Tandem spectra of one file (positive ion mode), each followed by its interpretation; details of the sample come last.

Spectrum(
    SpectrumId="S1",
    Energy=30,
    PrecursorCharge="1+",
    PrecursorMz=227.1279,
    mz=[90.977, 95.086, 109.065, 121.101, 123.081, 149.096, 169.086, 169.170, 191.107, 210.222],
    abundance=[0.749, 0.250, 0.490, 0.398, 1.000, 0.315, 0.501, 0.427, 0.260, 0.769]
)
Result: Precursor loses 2 H2O to 191.107, C5H8O4 to 95.086. Low-mass fragments fit 123.081 C8H11O+, 121.101 C9H13+, 109.065 C7H9O+, 95.086 C7H11+. Formula: undetermined. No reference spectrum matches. Elutes at 5.7 min.

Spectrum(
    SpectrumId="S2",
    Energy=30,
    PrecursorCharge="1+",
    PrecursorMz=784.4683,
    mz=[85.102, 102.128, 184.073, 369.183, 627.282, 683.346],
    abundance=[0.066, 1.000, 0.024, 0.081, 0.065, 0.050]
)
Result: Low-mass fragments fit 102.128 C6H16N+, 85.102 C6H13+. Formula: undetermined. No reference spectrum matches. Elutes at 5.8 min.

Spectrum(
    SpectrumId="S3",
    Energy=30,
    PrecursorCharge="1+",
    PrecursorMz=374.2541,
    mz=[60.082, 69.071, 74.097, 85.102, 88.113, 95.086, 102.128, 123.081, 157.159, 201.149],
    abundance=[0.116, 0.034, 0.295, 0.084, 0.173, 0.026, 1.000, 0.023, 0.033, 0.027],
    ion=["C3H10N+", "", "C4H12N+", "C6H13+", "C5H14N+", "", "C6H16N+", "", "", ""]
)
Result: Best ion formula, uncertain: C19H36NO6+. The spectrum may be mixed. Elutes at 5.3 min.

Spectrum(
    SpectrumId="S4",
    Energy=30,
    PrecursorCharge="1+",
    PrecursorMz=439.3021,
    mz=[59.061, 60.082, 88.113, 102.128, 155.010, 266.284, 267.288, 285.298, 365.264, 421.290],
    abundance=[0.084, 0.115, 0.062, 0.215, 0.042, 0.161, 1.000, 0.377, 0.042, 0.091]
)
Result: The ion is C21H45NO6P+. The selected precursor is its M+1 isotope peak. Elutes at 5.8 min.

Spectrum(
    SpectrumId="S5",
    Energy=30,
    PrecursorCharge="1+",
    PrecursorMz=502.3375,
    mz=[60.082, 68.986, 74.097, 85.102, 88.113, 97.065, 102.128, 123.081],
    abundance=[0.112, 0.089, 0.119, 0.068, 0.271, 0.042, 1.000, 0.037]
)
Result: Candidate ion formulas, none certain: C26H48NO8+, score 0.90. Assuming C26H48NO8+: fragments: 102.128 C6H16N+, 97.065 C6H9O+, 88.113 C5H14N+, 85.102 C6H13+, 74.097 C4H12N+, 60.082 C3H10N+. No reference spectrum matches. Elutes at 5.7 min.

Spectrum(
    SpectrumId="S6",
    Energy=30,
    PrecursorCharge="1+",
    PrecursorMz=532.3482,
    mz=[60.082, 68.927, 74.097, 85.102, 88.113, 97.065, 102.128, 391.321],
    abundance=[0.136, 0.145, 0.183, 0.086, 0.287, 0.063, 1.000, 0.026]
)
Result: Candidate ion formulas, none certain: C27H50NO9+, score 0.84. Assuming C27H50NO9+: peaks explained: 97.065 C6H9O+, 85.102 C6H13+. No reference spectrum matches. Elutes at 5.8 min.

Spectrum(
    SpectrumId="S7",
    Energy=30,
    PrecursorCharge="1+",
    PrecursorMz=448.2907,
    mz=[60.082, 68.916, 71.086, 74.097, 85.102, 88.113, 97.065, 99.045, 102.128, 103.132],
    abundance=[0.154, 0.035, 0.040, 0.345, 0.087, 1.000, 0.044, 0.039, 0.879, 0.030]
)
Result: Candidate ion formulas, none certain: C22H42NO8+, score 0.84. Assuming C22H42NO8+: fragment formulas: 97.065 C6H9O+, 85.102 C6H13+. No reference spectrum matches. Elutes at 6.1 min.

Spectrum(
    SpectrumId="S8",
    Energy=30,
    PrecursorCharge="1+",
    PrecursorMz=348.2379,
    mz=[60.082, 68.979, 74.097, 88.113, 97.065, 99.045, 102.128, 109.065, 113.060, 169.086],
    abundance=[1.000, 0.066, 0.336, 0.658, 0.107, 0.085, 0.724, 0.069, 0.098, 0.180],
    ion=["", "", "", "", "C6H9O+", "C5H7O2+", "", "C7H9O+", "C6H9O2+", "C9H13O3+"]
)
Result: Best ion formula, uncertain: C17H34NO6+. The spectrum may be mixed. Elutes at 5.5 min.

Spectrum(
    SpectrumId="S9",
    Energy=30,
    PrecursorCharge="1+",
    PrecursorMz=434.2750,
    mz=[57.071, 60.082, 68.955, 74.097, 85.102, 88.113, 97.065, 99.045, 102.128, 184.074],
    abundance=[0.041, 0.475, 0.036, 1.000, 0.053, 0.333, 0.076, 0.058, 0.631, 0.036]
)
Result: Candidate ion formulas, none certain: C21H40NO8+, score 0.85. Assuming C21H40NO8+: main product ions: 99.045 C5H7O2+, 97.065 C6H9O+, 85.102 C6H13+, 57.071 C4H9+. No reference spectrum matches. Elutes at 6.3 min.

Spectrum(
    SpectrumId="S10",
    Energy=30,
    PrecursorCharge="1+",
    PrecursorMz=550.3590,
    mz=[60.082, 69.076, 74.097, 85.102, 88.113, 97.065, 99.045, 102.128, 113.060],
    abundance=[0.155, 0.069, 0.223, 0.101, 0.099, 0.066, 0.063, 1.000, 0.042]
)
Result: Candidate ion formulas, none certain: C27H52NO10+, score 0.69. Assuming C27H52NO10+: main product ions: 113.060 C6H9O2+, 99.045 C5H7O2+, 97.065 C6H9O+, 85.102 C6H13+. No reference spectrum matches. Elutes at 6.1 min.

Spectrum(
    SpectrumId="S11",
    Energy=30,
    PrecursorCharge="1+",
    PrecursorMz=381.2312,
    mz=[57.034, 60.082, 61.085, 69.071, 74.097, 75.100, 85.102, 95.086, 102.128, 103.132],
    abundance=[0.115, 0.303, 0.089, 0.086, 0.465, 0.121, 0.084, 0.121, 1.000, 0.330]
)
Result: Low-mass fragments fit 102.128 C6H16N+, 95.086 C7H11+, 85.102 C6H13+, 74.097 C4H12N+, 69.071 C5H9+, 60.082 C3H10N+, 57.034 C3H5O+. Formula: undetermined. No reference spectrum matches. Elutes at 5.5 min.

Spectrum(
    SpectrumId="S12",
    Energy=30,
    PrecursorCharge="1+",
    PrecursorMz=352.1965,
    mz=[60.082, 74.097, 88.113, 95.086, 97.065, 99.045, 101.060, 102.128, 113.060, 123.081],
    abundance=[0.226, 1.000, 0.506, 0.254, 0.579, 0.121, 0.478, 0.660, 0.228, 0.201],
    ion=["", "", "", "C7H11+", "C6H9O+", "C5H7O2+", "C5H9O2+", "", "C6H9O2+", "C8H11O+"]
)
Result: Best ion formula, uncertain: C15H30NO8+. The spectrum may be mixed. Elutes at 5.7 min.

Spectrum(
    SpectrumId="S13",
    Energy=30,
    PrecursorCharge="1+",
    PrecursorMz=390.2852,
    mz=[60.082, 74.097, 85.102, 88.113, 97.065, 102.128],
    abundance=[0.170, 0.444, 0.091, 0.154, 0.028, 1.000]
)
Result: Candidate ion formulas, none certain: C20H40NO6+, score 0.92. Assuming C20H40NO6+: fragments: 102.128 C6H16N+, 88.113 C5H14N+, 85.102 C6H13+, 74.097 C4H12N+, 60.082 C3H10N+. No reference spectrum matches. The spectrum may be mixed. Elutes at 5.3 min.

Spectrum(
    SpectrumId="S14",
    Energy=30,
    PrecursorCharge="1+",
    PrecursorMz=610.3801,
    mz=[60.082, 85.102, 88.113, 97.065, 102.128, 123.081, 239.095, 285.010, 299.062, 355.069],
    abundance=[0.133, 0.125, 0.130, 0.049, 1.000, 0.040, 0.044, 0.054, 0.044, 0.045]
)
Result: Candidate ion formulas, none certain: C29H56NO12+, score 0.59. Assuming C29H56NO12+: main product ions: 299.062 C9H15O11+, 285.010 C7H9O12+, 123.081 C8H11O+, 97.065 C6H9O+, 85.102 C6H13+. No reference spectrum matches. Elutes at 6.1 min.

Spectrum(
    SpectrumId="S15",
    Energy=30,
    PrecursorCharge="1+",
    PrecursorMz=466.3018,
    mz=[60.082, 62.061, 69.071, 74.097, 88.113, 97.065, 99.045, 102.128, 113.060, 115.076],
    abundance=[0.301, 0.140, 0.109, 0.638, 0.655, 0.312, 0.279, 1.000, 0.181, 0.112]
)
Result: Candidate ion formulas, none certain: C22H44NO9+, score 0.83. Assuming C22H44NO9+: fragments: 115.076 C6H11O2+, 113.060 C6H9O2+, 99.045 C5H7O2+, 97.065 C6H9O+, 69.071 C5H9+. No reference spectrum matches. The spectrum may be mixed. Elutes at 6.1 min.

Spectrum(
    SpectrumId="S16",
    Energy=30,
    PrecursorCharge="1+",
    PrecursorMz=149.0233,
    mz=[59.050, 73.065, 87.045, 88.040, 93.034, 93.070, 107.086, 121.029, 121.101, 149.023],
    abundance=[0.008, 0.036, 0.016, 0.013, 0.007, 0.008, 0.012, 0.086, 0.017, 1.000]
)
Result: The ion is C8H5O3+. Elutes at 5.7 min.

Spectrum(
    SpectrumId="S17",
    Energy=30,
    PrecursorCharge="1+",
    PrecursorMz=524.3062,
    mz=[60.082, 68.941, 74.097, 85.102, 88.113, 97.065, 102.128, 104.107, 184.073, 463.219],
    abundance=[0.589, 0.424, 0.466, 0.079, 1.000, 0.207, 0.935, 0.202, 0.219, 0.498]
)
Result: Candidate ion formulas, none certain: C24H46NO11+, score 0.78. Assuming C24H46NO11+: fragments: 97.065 C6H9O+, 85.102 C6H13+. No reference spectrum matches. Elutes at 5.3 min.

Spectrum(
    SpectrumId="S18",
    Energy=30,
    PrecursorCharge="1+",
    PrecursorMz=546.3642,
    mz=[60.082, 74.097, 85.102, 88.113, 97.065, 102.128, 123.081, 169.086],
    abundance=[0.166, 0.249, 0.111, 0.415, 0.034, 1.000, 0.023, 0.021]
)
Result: Candidate ion formulas, none certain: C28H52NO9+, score 0.86. Assuming C28H52NO9+: fragment formulas: 102.128 C6H16N+, 88.113 C5H14N+, 85.102 C6H13+, 74.097 C4H12N+, 60.082 C3H10N+. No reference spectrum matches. Elutes at 5.5 min.

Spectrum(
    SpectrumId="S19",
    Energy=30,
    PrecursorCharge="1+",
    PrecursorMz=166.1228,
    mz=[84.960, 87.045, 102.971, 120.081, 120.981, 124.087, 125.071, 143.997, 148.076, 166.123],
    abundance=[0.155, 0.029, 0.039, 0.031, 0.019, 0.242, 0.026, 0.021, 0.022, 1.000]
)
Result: Best ion formula, uncertain: C10H16NO+. The call may need more than this one scan. Elutes at 6.3 min.

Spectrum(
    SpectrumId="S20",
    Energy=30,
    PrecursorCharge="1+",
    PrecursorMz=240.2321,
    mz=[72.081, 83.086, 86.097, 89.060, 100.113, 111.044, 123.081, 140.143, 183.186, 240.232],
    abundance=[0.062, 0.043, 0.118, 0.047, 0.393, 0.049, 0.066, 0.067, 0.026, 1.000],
    ion=["C4H10N+", "C6H11+", "C5H12N+", "", "C6H14N+", "", "C8H11O+", "C9H18N+", "", "C15H30NO+ precursor"]
)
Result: Best ion formula, uncertain: C15H30NO+. Elutes at 6.3 min.

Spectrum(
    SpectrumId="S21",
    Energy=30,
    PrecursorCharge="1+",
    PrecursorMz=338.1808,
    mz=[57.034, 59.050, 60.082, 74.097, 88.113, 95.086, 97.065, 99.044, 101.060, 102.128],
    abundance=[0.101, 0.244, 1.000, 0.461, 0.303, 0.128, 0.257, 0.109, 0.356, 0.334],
    ion=["C3H5O+", "C3H7O+", "", "", "", "C7H11+", "C6H9O+", "C5H7O2+", "C5H9O2+", ""]
)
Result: Best ion formula, uncertain: C14H28NO8+. Elutes at 5.5 min.

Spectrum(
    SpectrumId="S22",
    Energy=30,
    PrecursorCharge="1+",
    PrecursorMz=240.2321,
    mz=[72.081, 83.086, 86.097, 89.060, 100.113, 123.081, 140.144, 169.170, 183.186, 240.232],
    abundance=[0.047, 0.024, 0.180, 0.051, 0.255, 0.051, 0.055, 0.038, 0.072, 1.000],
    ion=["C4H10N+", "C6H11+", "C5H12N+", "", "C6H14N+", "C8H11O+", "C9H18N+", "", "", "C15H30NO+ precursor"]
)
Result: Best ion formula, uncertain: C15H30NO+. Elutes at 5.6 min.

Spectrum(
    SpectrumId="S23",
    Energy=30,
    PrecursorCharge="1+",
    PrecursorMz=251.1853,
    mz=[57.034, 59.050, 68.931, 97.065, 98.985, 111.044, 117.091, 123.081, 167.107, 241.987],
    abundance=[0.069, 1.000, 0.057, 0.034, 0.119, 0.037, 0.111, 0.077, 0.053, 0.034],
    ion=["C3H5O+", "C3H7O+", "", "", "", "", "C6H13O2+", "C8H11O+", "C10H15O2+", ""]
)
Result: Tentatively Tetrapropylene glycol, CC(O)COC(C)COC(C)COC(C)CO or a related isomer (C12H26O5, [M+H]+). Class: Organooxygen compounds. Elutes at 5.8 min.
Ranked candidates for C12H26O5 [M+H]+: Tetrapropylene glycol, CC(O)COC(C)COC(C)COC(C)CO, p=32%; CC(O)COCC(C)OC(C)COCC(C)O, p=7%; 1-[2-[2-(2-hydroxypropoxy)propoxy]propoxy]propan-2-ol, CC(O)COCC(C)OCC(C)OCC(C)O, p=6%; 3-[3-[3-(3-hydroxypropoxy)propoxy]propoxy]propan-1-ol, OCCCOCCCOCCCOCCCO, p=4%; not listed, p=51%

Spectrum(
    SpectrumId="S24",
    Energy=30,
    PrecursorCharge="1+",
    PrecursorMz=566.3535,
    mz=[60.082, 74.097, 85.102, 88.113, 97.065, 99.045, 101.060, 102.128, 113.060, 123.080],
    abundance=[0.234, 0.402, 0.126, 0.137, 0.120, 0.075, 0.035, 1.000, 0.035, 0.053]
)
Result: Candidate ion formulas, none certain: C27H52NO11+, score 0.80. Assuming C27H52NO11+: assigned ions: 123.080 C8H11O+, 99.045 C5H7O2+, 97.065 C6H9O+, 85.102 C6H13+. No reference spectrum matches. Elutes at 5.5 min.

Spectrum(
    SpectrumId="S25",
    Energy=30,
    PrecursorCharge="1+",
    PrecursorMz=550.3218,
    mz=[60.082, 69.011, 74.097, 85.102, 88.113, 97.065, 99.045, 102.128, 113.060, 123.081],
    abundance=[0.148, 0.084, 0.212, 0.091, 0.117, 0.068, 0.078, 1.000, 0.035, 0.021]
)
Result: Candidate ion formulas, none certain: C26H48NO11+, score 0.83. Assuming C26H48NO11+: fragment formulas: 99.045 C5H7O2+, 97.065 C6H9O+, 85.102 C6H13+. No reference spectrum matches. Elutes at 6.3 min.

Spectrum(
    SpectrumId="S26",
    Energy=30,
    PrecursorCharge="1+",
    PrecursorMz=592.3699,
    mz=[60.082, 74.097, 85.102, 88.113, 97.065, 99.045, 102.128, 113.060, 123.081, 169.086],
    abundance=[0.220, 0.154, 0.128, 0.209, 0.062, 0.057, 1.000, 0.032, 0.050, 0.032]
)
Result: Candidate ion formulas, none certain: C29H54NO11+, score 0.83. Assuming C29H54NO11+: fragments: 123.081 C8H11O+, 99.045 C5H7O2+, 97.065 C6H9O+, 85.102 C6H13+. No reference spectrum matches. Elutes at 5.5 min.

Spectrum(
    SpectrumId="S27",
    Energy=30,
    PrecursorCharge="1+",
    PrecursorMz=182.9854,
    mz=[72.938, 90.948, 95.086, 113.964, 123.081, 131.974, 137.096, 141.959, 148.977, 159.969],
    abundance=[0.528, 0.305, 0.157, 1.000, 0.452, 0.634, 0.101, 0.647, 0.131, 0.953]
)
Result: Reads as inorganic or metal-containing ion. Elutes at 6.0 min.

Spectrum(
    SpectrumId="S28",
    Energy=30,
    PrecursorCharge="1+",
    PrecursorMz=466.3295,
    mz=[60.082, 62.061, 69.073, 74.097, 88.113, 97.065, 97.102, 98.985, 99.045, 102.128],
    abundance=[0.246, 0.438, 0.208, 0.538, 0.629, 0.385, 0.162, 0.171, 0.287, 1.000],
    ion=["C3H10N+", "C2H8NO+", "", "C4H12N+", "C5H14N+", "C6H9O+", "C7H13+", "H4O4P+", "C5H7O2+", "C6H16N+"]
)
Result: Tentatively the lipid LPE O-18:1 (C23H48NO6P, [M+H]+). The call may need more than this one scan. Elutes at 6.2 min.

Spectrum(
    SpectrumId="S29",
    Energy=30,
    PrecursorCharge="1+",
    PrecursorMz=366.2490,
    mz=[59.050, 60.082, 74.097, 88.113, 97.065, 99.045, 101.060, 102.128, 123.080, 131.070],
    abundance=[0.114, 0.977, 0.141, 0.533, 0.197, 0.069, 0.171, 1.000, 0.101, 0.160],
    ion=["C3H7O+", "", "", "", "C6H9O+", "C5H7O2+", "C5H9O2+", "", "C8H11O+", "C6H11O3+"]
)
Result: Best ion formula, uncertain: C17H36NO7+. The spectrum may be mixed. Elutes at 6.1 min.

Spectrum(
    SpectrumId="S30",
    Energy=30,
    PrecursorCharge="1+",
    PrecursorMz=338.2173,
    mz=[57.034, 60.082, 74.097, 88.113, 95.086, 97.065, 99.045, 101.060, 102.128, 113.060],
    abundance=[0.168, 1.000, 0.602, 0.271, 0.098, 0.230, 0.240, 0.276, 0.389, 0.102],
    ion=["C3H5O+", "", "", "", "C7H11+", "C6H9O+", "C5H7O2+", "C5H9O2+", "", "C6H9O2+"]
)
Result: Best ion formula, uncertain: C15H32NO7+. The call may need more than this one scan. The spectrum may be mixed. Elutes at 5.6 min.

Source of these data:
Organism or sample type: Homo sapiens
Mass spectrometer: Thermo Q Exactive Orbitrap
Study design: Untargeted lipidomics of MiaPaCa-2 pancreatic cancer cells compared between control and cystine limitation stress adapted (CLSA) cells. The study asks how chronic cystine limitation reprograms lipid metabolism.
Material: pancreatic cancer cells
Strain: MiaPaCa-2
Extract: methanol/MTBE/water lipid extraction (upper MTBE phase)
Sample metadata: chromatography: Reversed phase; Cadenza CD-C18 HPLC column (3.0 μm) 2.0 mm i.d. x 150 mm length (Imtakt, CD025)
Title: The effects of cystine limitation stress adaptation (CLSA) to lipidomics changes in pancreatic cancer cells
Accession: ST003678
